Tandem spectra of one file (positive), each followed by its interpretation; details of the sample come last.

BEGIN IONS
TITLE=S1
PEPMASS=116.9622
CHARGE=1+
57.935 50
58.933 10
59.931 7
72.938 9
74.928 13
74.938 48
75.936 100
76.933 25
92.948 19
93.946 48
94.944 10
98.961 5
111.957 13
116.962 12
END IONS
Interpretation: Reads as inorganic or metal-containing ion. Confidence 0.80. Retention time: 13 s.

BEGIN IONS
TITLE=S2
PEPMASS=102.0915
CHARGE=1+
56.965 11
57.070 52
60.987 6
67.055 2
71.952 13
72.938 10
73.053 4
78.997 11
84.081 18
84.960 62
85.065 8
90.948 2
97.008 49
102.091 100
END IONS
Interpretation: Ion formula C5H12NO+; adduct and structure open. May be an in-source fragment. Retention time: 42 s.

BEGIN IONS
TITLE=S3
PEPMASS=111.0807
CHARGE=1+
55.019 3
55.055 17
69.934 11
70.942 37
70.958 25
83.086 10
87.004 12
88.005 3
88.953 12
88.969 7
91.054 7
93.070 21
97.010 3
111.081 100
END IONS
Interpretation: Tentative composition C7H11O+. Retention time: 143 s.

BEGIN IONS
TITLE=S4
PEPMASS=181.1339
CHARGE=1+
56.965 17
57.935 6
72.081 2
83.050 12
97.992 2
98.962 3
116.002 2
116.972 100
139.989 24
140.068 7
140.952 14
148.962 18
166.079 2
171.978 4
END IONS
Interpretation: Tentative composition C10H17N2O+. This spectrum alone may not be enough to confirm it. Some main peaks are unassigned, so the spectrum may be mixed. Retention time: 177 s.

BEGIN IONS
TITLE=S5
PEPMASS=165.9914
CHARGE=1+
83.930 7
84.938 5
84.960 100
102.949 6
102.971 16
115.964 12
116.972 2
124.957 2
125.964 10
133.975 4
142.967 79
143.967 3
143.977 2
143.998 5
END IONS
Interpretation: Reads as inorganic or metal-containing ion. Confidence 0.80. Retention time: 221 s.

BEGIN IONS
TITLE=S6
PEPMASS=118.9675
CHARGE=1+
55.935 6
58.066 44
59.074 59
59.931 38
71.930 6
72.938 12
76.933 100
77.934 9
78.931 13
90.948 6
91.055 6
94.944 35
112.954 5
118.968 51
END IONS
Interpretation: Reads as inorganic or metal-containing ion. Confidence 0.80. Retention time: 257 s.

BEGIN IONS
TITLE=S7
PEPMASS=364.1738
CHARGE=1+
61.951 3
162.128 34 C11H16N+
175.789 4
304.152 24 C15H23NNaO4+
364.173 100 precursor
END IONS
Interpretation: Tentative composition C17H27NNaO6+. This scan alone may not settle the call. Confidence 0.71. Retention time: 291 s.

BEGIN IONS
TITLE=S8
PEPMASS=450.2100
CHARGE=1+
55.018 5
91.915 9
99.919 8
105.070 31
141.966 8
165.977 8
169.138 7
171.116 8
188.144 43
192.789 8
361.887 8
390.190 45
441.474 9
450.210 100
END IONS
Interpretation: Precursor loses C2H4O2 to 390.190. Formula candidates: C21H33NNaO8+ 0.31; C16H37NO11P+ 0.10. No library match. Retention time: 310 s.

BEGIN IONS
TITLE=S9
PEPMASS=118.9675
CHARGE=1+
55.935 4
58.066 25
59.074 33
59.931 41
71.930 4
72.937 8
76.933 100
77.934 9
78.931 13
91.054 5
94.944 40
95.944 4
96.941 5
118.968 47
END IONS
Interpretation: Reads as inorganic or metal-containing ion. Confidence 0.80. Retention time: 359 s.

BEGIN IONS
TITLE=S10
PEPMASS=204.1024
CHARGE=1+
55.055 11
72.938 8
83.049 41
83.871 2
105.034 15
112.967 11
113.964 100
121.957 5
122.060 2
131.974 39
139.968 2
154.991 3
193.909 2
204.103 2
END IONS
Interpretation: Tentative composition C12H14NO2+. This spectrum alone may not be enough to confirm it. Some main peaks are unassigned, so the spectrum may be mixed. Retention time: 365 s.

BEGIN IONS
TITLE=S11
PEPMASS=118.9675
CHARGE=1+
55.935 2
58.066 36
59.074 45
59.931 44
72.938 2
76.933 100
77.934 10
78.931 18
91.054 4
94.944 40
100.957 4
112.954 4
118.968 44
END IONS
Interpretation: Reads as inorganic or metal-containing ion. Confidence 0.80. Retention time: 419 s.

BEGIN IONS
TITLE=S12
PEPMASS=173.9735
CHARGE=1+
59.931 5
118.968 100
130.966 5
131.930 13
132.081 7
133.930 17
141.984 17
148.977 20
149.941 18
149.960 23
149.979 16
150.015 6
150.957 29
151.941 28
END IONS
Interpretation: Reads as inorganic or metal-containing ion. Confidence 0.80. Retention time: 437 s.

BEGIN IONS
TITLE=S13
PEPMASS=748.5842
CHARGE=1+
57.070 5 C4H9+
94.072 5
111.097 4
184.074 42 C5H15NO4P+
306.798 4
310.310 100 C20H40NO+
311.314 9
341.307 22 C21H41O3+
673.367 5
END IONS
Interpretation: Likely formula C41H82NO8P ([M+H]+, ion C41H83NO8P+). Likely class: Glycerophospholipids. Confidence 0.97. Retention time: 500 s.
Possible structures for C41H82NO8P [M+H]+ (probability): 22% LPE-N (FA)36:0|LPE-N (FA 18:0)18:0, CCCCCCCCCCCCCCCCCC(=O)NCCOP(=O)(O)OCC(O)COC(=O)CCCCCCCCCCCCCCCCC; 3% CCCCCCCCCCCCCCCCCC(=O)NCCOP(=O)(O)OCC(COCCCCCCCCCCCCCCCC)OC(C)=O; 75% other

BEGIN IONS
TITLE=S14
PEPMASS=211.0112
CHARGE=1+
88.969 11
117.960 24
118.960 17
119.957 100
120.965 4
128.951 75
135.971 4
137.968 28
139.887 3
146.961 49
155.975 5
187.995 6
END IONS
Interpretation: Reads as inorganic or metal-containing ion. Confidence 0.80. Retention time: 542 s.

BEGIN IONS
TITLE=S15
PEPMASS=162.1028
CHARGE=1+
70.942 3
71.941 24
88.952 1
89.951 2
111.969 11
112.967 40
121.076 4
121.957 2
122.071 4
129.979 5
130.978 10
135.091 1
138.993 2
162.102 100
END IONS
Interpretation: Reads as inorganic or metal-containing ion. Confidence 0.80. Retention time: 708 s.

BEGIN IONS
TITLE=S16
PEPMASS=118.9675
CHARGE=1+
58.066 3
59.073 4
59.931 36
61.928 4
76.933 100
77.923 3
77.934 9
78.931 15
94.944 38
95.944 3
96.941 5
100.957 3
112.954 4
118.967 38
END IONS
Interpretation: Reads as inorganic or metal-containing ion. Confidence 0.80. Retention time: 710 s.

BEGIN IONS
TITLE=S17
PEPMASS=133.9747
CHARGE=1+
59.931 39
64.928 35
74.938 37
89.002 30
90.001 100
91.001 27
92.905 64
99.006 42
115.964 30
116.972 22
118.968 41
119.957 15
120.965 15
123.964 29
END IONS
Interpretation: Reads as inorganic or metal-containing ion. This scan alone may not settle the call. Confidence 0.78. Retention time: 712 s.

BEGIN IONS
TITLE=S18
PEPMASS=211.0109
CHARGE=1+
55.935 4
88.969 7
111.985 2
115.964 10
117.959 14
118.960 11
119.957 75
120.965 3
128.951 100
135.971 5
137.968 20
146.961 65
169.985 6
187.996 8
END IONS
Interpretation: Reads as inorganic or metal-containing ion. Confidence 0.80. Retention time: 713 s.

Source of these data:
Mass spectrometer: Q Exactive
Method: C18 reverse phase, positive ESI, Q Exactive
Run type: blank
Data set: ABX 3D Mouse Plates 17-21
Repository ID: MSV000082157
